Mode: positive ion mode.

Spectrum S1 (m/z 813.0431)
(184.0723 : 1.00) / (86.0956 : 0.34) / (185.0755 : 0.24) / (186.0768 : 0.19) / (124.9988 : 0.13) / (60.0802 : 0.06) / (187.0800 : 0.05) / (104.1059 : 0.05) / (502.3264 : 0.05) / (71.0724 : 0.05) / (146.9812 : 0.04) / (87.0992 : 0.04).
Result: Low-mass fragments fit 86.0956 C5H12N+, 60.0802 C3H10N+. tR 13.3 min.

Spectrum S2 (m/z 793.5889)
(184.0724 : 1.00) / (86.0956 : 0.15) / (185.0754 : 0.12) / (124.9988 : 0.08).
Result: Tentatively the lipid PC O-38:6 (C46H82NO7P, [M+H]+). The selected precursor is its M+1 isotope peak. Confidence 0.65. tR 13.3 min.

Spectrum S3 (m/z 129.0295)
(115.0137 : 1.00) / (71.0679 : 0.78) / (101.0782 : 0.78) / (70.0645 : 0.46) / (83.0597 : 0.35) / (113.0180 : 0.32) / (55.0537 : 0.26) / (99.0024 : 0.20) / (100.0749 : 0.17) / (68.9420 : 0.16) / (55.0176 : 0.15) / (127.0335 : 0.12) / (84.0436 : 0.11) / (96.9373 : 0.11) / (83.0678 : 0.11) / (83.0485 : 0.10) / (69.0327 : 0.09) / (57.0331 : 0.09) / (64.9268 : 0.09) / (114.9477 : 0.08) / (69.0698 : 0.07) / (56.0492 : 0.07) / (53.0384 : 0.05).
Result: Probably not a sample metabolite as such: magnesium adduct ion, MgC6H5N2+. Confidence 0.91. tR 13.3 min.

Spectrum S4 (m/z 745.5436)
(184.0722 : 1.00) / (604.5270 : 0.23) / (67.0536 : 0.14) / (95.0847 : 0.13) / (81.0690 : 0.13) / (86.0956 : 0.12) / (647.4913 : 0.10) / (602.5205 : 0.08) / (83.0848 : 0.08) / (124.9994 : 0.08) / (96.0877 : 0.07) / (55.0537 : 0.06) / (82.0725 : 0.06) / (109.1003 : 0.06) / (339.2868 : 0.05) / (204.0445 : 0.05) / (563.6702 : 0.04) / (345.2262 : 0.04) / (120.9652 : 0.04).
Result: Assigned ions: 604.5270 C38H70NO4+, 184.0722 C5H15NO4P+, 95.0847 C7H11+, 67.0536 C5H7+. Tentative composition C40H78N2O8P+. Confidence 0.53. tR 13.4 min.

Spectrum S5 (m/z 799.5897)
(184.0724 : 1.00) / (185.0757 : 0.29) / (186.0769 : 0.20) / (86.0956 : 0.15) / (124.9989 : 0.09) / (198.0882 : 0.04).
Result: Probably PC 36:4, C44H80NO8P, as [M+NH4]+. Another ion of the same compound would help confirm this. Confidence 0.72. tR 13.4 min.

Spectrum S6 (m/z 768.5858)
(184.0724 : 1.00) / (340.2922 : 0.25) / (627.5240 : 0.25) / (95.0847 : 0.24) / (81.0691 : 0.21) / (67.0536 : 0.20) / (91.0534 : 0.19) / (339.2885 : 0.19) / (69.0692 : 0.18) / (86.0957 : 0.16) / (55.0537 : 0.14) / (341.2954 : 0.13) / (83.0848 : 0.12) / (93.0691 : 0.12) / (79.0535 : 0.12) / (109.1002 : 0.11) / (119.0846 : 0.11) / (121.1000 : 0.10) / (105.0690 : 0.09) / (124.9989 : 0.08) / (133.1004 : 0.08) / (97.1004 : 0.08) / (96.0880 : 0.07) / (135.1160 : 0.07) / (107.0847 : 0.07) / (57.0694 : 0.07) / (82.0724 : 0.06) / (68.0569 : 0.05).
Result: Assigned ions: 184.0724 C5H15NO4P+, 95.0847 C7H11+, 81.0691 C6H9+. Tentative composition C44H83NO7P+. Class: Glycerophospholipids. Confidence 0.85. tR 13.4 min.

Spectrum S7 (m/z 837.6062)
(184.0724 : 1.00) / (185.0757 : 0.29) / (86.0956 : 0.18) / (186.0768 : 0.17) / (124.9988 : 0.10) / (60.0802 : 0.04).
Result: Tentative composition C47H86N2O8P+. Another ion of the same compound would help confirm this. Confidence 0.75. tR 13.4 min.

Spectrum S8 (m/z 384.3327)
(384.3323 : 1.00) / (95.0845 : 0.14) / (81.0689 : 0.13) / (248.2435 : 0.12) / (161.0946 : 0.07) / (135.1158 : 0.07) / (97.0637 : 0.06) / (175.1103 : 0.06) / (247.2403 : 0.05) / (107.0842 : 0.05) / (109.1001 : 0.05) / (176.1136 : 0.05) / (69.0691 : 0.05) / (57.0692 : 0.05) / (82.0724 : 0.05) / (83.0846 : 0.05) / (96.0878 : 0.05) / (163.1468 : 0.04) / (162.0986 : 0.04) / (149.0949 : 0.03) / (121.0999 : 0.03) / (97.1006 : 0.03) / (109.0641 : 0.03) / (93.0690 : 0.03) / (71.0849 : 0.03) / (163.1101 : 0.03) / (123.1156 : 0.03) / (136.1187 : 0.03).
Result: Tentatively 3,5-cholestadien-7-one, CC(C)CCCC(C)C1CCC2C3C(=O)C=C4C=CCCC4(C)C3CCC12C or a related isomer (C27H42O, [M+H]+). Class: Steroids and steroid derivatives. The selected precursor is its M+1 isotope peak. Confidence 0.51. tR 13.4 min.

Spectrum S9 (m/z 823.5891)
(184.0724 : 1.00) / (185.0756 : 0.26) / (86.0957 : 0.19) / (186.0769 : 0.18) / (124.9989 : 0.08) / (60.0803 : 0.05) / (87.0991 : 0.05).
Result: Assigned ions: 184.0724 C5H15NO4P+, 124.9989 C2H6O4P+, 86.0957 C5H12N+, 60.0803 C3H10N+. Probably PC 38:6, C46H80NO8P, as [M+NH4]+. Confidence 0.83. tR 13.4 min.

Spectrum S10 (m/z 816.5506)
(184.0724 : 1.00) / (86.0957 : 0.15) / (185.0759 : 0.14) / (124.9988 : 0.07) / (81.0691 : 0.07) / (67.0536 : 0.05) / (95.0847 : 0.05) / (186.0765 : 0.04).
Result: Tentative composition C45H80NNaO8P+. Another ion of the same compound would help confirm this. Confidence 0.50. tR 13.5 min.

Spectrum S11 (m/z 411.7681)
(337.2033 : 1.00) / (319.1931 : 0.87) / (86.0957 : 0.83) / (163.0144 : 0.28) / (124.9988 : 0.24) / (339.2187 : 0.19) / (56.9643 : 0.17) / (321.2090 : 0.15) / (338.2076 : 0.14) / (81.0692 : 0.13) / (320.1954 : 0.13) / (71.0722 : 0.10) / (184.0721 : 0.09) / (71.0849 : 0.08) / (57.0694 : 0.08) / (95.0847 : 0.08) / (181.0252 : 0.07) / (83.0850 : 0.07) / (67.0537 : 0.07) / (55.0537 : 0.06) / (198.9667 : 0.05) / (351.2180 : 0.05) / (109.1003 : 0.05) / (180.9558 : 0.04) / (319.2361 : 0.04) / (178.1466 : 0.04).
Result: Low-mass fragments fit 86.0957 C5H12N+, 81.0692 C6H9+, 71.0849 C5H11+. tR 13.5 min.

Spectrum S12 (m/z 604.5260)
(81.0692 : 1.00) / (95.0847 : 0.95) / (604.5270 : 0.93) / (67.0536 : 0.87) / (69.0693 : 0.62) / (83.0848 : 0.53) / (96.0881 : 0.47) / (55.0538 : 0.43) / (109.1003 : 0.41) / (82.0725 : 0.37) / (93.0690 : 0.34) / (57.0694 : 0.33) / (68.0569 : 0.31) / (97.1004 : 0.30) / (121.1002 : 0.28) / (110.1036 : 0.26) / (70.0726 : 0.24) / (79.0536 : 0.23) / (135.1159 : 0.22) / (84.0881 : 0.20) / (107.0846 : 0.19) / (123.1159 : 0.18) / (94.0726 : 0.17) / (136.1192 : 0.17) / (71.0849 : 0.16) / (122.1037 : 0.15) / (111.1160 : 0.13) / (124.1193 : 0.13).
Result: Candidate ion formulas, none certain: C38H70NO4+, score 0.18. Low-mass fragments fit 95.0847 C7H11+, 81.0692 C6H9+, 67.0536 C5H7+. tR 13.5 min.

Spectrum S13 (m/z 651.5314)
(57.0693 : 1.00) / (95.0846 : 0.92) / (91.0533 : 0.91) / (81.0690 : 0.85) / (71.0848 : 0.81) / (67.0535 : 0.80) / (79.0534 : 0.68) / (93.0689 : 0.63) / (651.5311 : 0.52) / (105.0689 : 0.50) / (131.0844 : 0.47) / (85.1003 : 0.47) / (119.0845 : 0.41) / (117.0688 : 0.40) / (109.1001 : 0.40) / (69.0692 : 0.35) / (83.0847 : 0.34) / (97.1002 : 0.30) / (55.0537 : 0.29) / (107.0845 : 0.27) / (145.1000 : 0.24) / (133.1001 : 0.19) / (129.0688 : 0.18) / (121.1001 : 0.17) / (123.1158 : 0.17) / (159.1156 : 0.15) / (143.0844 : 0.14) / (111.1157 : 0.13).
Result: Fragments: 95.0846 C7H11+, 91.0533 C7H7+, 57.0693 C4H9+. Tentative composition C43H71O4+. tR 13.5 min.

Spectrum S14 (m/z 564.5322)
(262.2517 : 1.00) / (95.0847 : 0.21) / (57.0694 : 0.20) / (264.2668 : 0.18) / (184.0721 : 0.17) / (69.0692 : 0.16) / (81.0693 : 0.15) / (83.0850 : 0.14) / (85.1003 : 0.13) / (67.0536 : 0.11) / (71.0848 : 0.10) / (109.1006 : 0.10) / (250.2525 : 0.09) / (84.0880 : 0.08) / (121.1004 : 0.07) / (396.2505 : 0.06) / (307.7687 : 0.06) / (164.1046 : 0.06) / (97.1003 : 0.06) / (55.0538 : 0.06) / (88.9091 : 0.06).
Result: Peaks explained: 262.2517 C18H32N+, 95.0847 C7H11+. Probably Cer 36:2;O2, C36H69NO3, as [M+H]+. Confidence 0.71. tR 13.5 min.

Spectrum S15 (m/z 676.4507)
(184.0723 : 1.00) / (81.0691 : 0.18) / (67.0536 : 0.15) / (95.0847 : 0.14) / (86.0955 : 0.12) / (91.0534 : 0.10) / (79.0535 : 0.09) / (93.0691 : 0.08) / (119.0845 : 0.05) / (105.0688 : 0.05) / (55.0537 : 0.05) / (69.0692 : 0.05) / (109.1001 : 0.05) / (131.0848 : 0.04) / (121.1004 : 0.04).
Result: Candidate ion formulas, none certain: C35H67NO9P+, score 0.37; C37H62N3O8+, score 0.12. Low-mass fragments fit 95.0847 C7H11+, 81.0691 C6H9+, 67.0536 C5H7+. tR 13.5 min.

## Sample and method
MS platform: Orbitrap Fusion Lumos
Method: C18 HSS T3, positive mode
Run type: blank
Dataset: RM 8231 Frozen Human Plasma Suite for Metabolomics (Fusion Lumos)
